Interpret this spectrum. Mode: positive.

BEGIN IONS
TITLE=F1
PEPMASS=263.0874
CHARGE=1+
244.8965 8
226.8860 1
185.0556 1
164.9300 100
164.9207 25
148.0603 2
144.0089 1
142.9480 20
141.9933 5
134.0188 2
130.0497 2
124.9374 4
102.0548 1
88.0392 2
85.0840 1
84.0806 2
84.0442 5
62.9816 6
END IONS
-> The ion is C9H15N2O7+. This scan alone may not settle the call. Much of the strong signal is not assigned to this ion. Observed at 0.5 min.

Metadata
Mass spectrometer: Orbitrap Fusion Lumos
Preparation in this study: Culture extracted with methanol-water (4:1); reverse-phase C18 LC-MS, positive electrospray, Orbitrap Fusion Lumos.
This injection: treatment: cholic acid and deoxycholic acid without GR-7; run type: medium control; material: culture; extract: methanol-water (4:1); method: C18 reverse phase, positive ESI, Orbitrap Fusion Lumos
Title: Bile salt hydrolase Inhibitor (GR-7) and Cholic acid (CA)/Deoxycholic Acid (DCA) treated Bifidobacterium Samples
Keywords: Bifidobacterium, Bile Acids, GR-7
Repository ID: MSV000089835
